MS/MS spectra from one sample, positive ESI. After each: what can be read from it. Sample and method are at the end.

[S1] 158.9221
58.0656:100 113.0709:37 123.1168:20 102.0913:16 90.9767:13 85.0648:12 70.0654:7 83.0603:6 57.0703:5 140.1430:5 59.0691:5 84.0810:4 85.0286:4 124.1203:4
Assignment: Unknown. RT 23 s.

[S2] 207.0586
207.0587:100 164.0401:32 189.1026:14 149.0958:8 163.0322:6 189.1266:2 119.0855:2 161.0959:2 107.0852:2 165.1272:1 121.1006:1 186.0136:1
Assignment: By mass alone: 119.0855 C9H11+. RT 115 s.

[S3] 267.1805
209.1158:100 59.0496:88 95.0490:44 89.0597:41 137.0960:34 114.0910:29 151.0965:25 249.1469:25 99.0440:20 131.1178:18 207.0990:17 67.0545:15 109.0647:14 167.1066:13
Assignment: By mass alone: 151.0965 C6H15O4+, 131.1178 C6H15N2O+, 114.0910 C6H12NO+, 89.0597 C4H9O2+, 67.0545 C5H7+, 59.0496 C3H7O+. Possible markers: 89.0597 (polyethylene glycol unit). RT 147 s.

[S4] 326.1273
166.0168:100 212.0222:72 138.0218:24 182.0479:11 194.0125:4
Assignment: Candidate ion formulas, none certain: C12H24NO7S+ (73% of fragment height). RT 99 s.

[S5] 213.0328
213.0327:100[precursor] 131.0603:24[C8H7N2+] 140.0467:21[C7H8O3+•] 155.0702:21 163.0389:20 147.0552:16[C8H7N2O+] 107.0492:13[C7H7O+] 92.0495:9[C6H6N+] 151.0321:6[C7H7N2S+] 167.0701:5 135.0438:5[C8H7O2+] 104.0493:5[C7H6N+] 149.0709:4[C8H9N2O+] 65.0389:4[C5H5+]
Assignment: Best ion formula, uncertain: C8H9N2O3S+. This spectrum alone may not be enough to confirm it. Estimated probability 0.84. RT 114 s.
Possible structures for C8H8N2O3S [M+H]+ (probability): 1-methylbenzimidazole-2-sulfonic acid, Cn1c(S(=O)(=O)O)nc2ccccc21: 0.05; 6-methyl-1H-benzimidazole-2-sulfonic acid, Cc1ccc2nc(S(=O)(=O)O)[nH]c2c1: 0.05; something else: 0.90

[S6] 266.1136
112.0505:100[C4H6N3O+] 266.1135:88[precursor] 196.0966:30[C10H14NO3+] 179.0699:29[C10H11O3+] 155.0701:8[C8H11O3+] 140.0146:7 59.0367:6 75.8730:6
Assignment: Ion C12H16N3O4+, likely [M+H]+ of C12H15N3O4; structure open. A better scan would help confirm this. Estimated probability 0.80. RT 111 s.

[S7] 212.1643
212.1644:100[precursor] 70.0654:16[C4H8N+] 188.9249:12 193.9299:9 60.0560:8 170.1176:8[C9H16NO2+] 188.9630:4 113.9635:4 152.1057:4 136.1112:3[C9H14N+]
Assignment: Ion C12H22NO2+, likely [M+H]+ of C12H21NO2; structure open. Estimated probability 0.86. RT 56 s.

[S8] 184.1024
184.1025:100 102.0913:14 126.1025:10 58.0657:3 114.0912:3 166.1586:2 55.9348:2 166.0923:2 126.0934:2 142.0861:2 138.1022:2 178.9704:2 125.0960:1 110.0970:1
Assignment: Mass differences fit H2O to 166.0923. RT 54 s.

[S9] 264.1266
85.0284:100[C4H5O2+] 264.1263:58[precursor] 75.0266:21[C3H7S+] 60.0813:16[C3H10N+] 205.0533:14[C8H13O4S+] 188.9256:7
Assignment: Ion formula C11H22NO4S+; adduct and structure open. Class: Fatty Acyls. Estimated probability 0.97. RT 41 s.
Possible structures for C11H21NO4S [M+H]+ (probability): CSCCC(=O)OC(CC(=O)[O-])C[N+](C)(C)C: 0.30; something else: 0.70

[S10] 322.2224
88.0757:100[C4H10NO+] 322.2224:41[precursor] 59.0495:36[C3H7O+] 148.0965:20[C6H14NO3+] 101.0599:6[C5H9O2+] 117.0914:5[C6H13O2+] 57.0339:4[C3H5O+]
Assignment: Best ion formula, uncertain: C15H32NO6+. Estimated probability 0.68. RT 123 s.
Possible structures for C15H31NO6 [M+H]+ (probability): ethyl 3-[bis[2-(ethoxymethoxy)ethyl]amino]propanoate, CCOCOCCN(CCOCOCC)CCC(=O)OCC: 0.12; CC=COCCOCCOCCOCCOCCOCCN: 0.04; something else: 0.84

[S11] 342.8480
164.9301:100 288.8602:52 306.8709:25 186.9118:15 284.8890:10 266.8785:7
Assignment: Likely inorganic or metal-containing ion. Estimated probability 0.80. RT 22 s.

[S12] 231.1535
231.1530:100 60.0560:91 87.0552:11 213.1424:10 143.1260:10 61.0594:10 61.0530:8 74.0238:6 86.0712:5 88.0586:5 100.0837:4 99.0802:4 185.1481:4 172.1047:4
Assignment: Ion C10H20N3O3+, likely [M+H]+ of C10H19N3O3; structure open. Class: Carboxylic acids and derivatives. What was isolated is the M+1 isotope of that ion. Estimated probability 0.89. RT 131 s.

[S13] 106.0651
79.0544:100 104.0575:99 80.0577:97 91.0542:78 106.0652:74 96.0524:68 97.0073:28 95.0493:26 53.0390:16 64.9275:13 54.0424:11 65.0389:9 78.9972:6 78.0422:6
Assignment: Mass differences fit HCN to 79.0544. By mass alone: 91.0542 C7H7+, 79.0544 C6H7+, 65.0389 C5H5+, 53.0390 C4H5+. Possible markers: 91.0542 (benzyl or tropylium). RT 53 s.

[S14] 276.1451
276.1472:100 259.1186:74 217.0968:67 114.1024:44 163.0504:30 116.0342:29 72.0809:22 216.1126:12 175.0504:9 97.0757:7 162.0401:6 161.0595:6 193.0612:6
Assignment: Mass differences fit NH3 to 259.1186. Candidate ion formulas, none certain: C13H18N5O2+ (81% of fragment height). Top candidate: [M+H]+ of C13H17N5O2. If C13H18N5O2+: assigned ions: 259.1186 C13H15N4O2+, 217.0968 C12H13N2O2+, 216.1126 C12H14N3O+, 175.0504 C9H7N2O2+, 163.0504 C8H7N2O2+, 162.0401 C6H4N5O+, 161.0595 C10H9O2+, 114.1024 C5H12N3+, 97.0757 C5H9N2+, 72.0809 C4H10N+. RT 117 s.

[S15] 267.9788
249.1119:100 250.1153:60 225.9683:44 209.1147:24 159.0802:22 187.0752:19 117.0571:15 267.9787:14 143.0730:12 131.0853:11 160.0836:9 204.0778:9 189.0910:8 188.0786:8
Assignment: Mass differences fit C2H2O to 225.9683. RT 169 s.

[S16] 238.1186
60.0561:100 238.1195:91[precursor] 88.0506:80 179.0701:38[C10H11O3+] 121.0840:11 151.0751:10[C9H11O2+] 161.0592:7[C10H9O2+] 220.1086:7[C11H14N3O2+] 120.0808:7[C8H10N+] 119.0488:6[C8H7O+] 147.0445:6[C9H7O2+] 192.1018:6 220.1316:5 169.1677:5
Assignment: Ion C11H16N3O3+, likely [M+H]+ of C11H15N3O3; structure open. Estimated probability 0.70. RT 35 s.

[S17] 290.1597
130.0498:100[C5H8NO3+] 139.0388:66[C7H7O3+] 123.0439:39[C7H7O2+] 176.0552:38[C6H10NO5+] 132.0291:27[C4H6NO4+] 86.0236:15[C3H4NO2+] 114.0182:9[C4H4NO3+] 147.0439:9[C9H7O2+] 204.9043:7 104.0332:7[C3H6NO3+] 132.0462:6 103.0713:6
Assignment: Ion C13H24NO6+, likely [M+H]+ of C13H23NO6; structure open. Estimated probability 0.81. RT 86 s.

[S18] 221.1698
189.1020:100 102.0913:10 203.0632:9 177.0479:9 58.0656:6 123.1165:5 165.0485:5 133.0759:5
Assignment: By mass alone: 102.0913 C5H12NO+, 58.0656 C3H8N+. RT 120 s.

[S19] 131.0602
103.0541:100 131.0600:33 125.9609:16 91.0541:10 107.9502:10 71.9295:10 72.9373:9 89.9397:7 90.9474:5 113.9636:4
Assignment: Ion formula C8H7N2+; adduct and structure open. RT 152 s.

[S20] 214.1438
60.0560:100 182.1285:72 70.0654:50[C4H8N+] 99.0803:22[C6H11O+] 155.1067:19[C9H15O2+] 114.0912:18[C6H12NO+] 71.0857:18[C5H11+] 196.1441:12 97.0648:11[C6H9O+] 95.0855:9[C7H11+] 100.0390:8[C4H6NO2+] 154.1233:8[C9H16NO+] 116.0703:8[C5H10NO2+] 168.1381:8[C10H18NO+]
Assignment: Best ion formula, uncertain: C11H20NO3+. May be an in-source fragment. Estimated probability 0.83. RT 110 s.

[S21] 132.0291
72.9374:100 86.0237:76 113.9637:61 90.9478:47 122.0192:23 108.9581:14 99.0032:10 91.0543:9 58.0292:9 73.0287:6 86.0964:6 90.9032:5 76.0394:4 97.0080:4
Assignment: Best ion formula, uncertain: C4H6NO4+. Some main peaks are unassigned, so the spectrum may be mixed. RT 101 s.

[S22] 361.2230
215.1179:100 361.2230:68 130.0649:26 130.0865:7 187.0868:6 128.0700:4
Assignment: Candidate ion formulas, none certain: C19H29N4O3+ (60% of fragment height). Top candidate: [M+H]+ of C19H28N4O3. If C19H29N4O3+: peaks explained: 215.1179 C13H15N2O+, 187.0868 C11H11N2O+, 130.0865 C6H12NO2+, 130.0649 C9H8N+, 128.0700 C6H10NO2+. RT 133 s.

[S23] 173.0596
145.0649:100[C10H9O+] 173.0596:83[precursor] 117.0697:79[C9H9+] 115.0541:73[C9H7+] 131.0854:59 155.0601:29 145.1009:23 145.0759:19 132.0681:17 131.0602:14 158.1088:14 161.0597:9 91.0542:8[C7H7+] 133.0760:7
Assignment: Ion formula C11H9O2+; adduct and structure open. A better scan would help confirm this. Estimated probability 0.98. RT 169 s.

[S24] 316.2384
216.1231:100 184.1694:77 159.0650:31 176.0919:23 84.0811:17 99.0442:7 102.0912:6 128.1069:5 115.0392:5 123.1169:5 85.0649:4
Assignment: By mass alone: 128.1069 C7H14NO+, 102.0912 C5H12NO+, 99.0442 C5H7O2+, 84.0811 C5H10N+. Possible markers: 84.0811 (lysine or pipecolate immonium). RT 69 s.

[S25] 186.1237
60.0561:100 186.1237:71[precursor] 168.1129:30[C8H14N3O+] 98.0964:20[C6H12N+] 126.0913:15[C7H12NO+] 127.0754:14[C7H11O2+] 81.0699:12[C6H9+] 98.0348:10[C3H4N3O+] 62.0604:10 79.0546:7[C6H7+] 144.1016:6[C7H14NO2+] 69.0701:6[C5H9+] 100.0505:5[C3H6N3O+] 84.9596:5
Assignment: Ion C8H16N3O2+, likely [M+H]+ of C8H15N3O2; structure open. Estimated probability 0.86. RT 39 s.

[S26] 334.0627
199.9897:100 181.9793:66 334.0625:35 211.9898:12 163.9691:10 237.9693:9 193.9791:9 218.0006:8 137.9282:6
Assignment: Candidate ion formulas, none certain: C20H13ClNO2+ (84% of fragment height). RT 91 s.

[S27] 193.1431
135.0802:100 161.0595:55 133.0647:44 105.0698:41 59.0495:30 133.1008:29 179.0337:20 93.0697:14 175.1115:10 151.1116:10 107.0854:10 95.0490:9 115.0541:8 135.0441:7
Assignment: Ion formula C9H21O4+; adduct and structure open. A better scan would help confirm this. Some main peaks are unassigned, so the spectrum may be mixed. RT 127 s.

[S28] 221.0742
221.0743:100[precursor] 203.0634:62[C11H11N2S+] 164.0401:31[C8H8N2S+•] 144.0807:9[C10H10N+] 163.1113:9 170.0834:9[C11H10N2+•] 165.0478:7[C8H9N2S+] 180.0349:7[C8H8N2OS+•] 191.0633:7[C10H11N2S+] 145.1007:5[C11H13+] 145.0883:5 161.0960:4[C11H13O+] 119.0854:4[C9H11+] 135.0803:4[C9H11O+]
Assignment: Ion C11H13N2OS+, likely [M+H]+ of C11H12N2OS; structure open. A better scan would help confirm this. Estimated probability 0.91. RT 154 s.
Possible structures for C11H12N2OS [M+H]+ (probability): 1-(1-methylbenzimidazol-2-yl)sulfanylpropan-2-one, CC(=O)CSc1nc2ccccc2n1C: 0.06; 1-[(6-methyl-1H-benzimidazol-2-yl)sulfanyl]propan-2-one, CC(=O)CSc1nc2ccc(C)cc2[nH]1: 0.05; something else: 0.89

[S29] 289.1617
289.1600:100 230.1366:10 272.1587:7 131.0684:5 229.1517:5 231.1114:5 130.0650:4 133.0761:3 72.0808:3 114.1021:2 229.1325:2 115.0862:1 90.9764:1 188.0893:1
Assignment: By mass alone: 133.0761 C8H9N2+, 115.0862 C5H11N2O+, 114.1021 C5H12N3+, 72.0808 C4H10N+. Candidate ion formulas, none certain: C10H21N6O4+ (63% of fragment height). RT 144 s.

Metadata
Source given for the study: environmental samples
Acquired on: Q Exactive
Method: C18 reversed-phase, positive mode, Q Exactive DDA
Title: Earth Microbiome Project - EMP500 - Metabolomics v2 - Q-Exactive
